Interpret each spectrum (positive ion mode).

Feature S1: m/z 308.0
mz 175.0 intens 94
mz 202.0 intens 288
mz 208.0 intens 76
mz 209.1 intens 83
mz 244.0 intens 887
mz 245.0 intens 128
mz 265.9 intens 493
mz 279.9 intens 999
Reads as inorganic or metal-containing ion. It comes off at 55.1 min. CE 35.

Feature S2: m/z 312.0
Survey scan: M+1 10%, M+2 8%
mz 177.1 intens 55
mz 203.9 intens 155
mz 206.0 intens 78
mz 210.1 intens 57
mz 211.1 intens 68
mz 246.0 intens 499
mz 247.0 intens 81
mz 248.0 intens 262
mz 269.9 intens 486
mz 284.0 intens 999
Reads as inorganic or metal-containing ion. A better scan would help confirm this. It comes off at 55.2 min. CE 35.

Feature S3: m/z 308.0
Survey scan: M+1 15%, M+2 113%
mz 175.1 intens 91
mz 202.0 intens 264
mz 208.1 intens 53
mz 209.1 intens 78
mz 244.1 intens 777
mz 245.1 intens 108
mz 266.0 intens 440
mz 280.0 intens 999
Reads as inorganic or metal-containing ion. A better scan would help confirm this. It comes off at 55.2 min. CE 35.

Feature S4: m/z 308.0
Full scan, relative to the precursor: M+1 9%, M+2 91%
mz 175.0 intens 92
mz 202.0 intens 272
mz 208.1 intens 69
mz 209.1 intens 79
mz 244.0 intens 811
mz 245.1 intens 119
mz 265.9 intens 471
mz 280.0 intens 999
Reads as inorganic or metal-containing ion. A better scan would help confirm this. It comes off at 55.2 min. CE 35.

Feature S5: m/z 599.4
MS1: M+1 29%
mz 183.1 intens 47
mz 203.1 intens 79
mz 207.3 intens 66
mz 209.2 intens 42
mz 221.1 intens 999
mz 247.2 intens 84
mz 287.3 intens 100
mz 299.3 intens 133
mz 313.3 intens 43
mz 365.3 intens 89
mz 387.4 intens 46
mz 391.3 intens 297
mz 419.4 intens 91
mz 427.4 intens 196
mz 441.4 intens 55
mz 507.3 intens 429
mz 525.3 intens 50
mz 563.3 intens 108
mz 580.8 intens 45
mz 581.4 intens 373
Tentative composition C40H55O4+. The call may need more than this one scan. It comes off at 42.0 min. CE 35.

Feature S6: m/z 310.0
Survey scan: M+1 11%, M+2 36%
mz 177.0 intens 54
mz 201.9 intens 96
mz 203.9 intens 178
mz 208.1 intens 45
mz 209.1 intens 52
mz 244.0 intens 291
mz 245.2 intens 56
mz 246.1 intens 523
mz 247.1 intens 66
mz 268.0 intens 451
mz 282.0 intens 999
Reads as inorganic or metal-containing ion. A better scan would help confirm this. It comes off at 55.1 min. CE 35.

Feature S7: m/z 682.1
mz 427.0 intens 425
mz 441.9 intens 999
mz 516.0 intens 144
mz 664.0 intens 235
Reads as inorganic or metal-containing ion. A better scan would help confirm this. It comes off at 41.4 min. CE 35.

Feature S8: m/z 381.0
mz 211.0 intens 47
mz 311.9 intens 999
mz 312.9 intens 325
Reads as inorganic or metal-containing ion. It comes off at 41.3 min. CE 35.

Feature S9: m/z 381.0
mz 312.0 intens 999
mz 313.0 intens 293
Reads as inorganic or metal-containing ion. A better scan would help confirm this. The spectrum may be mixed. It comes off at 41.3 min. CE 35.

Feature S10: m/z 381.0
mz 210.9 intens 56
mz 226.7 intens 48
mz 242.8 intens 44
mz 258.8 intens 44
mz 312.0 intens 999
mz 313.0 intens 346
Reads as inorganic or metal-containing ion. It comes off at 41.2 min. CE 35.

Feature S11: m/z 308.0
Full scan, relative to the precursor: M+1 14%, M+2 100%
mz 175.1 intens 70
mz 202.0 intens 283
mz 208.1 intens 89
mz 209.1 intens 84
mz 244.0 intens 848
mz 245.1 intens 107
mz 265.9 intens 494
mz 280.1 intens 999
Reads as inorganic or metal-containing ion. A better scan would help confirm this. It comes off at 55.2 min. CE 35.

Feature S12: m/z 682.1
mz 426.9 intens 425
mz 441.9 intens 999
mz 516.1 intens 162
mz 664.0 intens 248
Reads as inorganic or metal-containing ion. A better scan would help confirm this. It comes off at 41.4 min. CE 35.

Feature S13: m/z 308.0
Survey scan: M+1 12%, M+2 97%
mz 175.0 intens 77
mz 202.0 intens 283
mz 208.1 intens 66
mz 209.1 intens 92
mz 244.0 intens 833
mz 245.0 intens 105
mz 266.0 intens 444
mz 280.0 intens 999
Reads as inorganic or metal-containing ion. A better scan would help confirm this. It comes off at 55.1 min. CE 35.

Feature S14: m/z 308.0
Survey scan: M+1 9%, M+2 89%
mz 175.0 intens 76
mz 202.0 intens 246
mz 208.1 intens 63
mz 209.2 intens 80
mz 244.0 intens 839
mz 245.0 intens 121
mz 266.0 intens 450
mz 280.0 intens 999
Reads as inorganic or metal-containing ion. A better scan would help confirm this. It comes off at 55.1 min. CE 35.

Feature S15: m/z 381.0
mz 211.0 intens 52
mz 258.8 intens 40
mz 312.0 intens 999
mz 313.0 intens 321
Reads as inorganic or metal-containing ion. It comes off at 41.2 min. CE 35.

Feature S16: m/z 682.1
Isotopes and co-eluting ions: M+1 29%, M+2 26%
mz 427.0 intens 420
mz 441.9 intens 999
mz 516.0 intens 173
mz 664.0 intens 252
Reads as inorganic or metal-containing ion. It comes off at 41.5 min. CE 35.

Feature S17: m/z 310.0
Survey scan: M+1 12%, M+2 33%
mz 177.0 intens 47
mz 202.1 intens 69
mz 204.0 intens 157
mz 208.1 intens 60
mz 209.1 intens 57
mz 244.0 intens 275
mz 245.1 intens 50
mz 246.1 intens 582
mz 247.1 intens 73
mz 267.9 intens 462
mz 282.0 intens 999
Reads as inorganic or metal-containing ion. A better scan would help confirm this. It comes off at 55.2 min. CE 35.

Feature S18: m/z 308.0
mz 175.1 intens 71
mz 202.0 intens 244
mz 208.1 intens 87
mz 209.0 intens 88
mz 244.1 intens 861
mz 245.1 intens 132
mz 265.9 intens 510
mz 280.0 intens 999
Reads as inorganic or metal-containing ion. A better scan would help confirm this. It comes off at 55.0 min. CE 35.

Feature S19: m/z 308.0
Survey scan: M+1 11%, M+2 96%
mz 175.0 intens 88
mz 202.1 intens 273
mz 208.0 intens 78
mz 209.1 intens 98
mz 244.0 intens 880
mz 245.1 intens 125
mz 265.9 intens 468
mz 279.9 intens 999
Reads as inorganic or metal-containing ion. A better scan would help confirm this. It comes off at 55.1 min. CE 35.

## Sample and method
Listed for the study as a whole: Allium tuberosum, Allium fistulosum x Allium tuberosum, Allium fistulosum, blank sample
Acquired on: LTQ-FT (Thermo Fisher Scientific)
This injection: cultivar: Nissatonegi; organism: Allium fistulosum; tissue: leaf
Data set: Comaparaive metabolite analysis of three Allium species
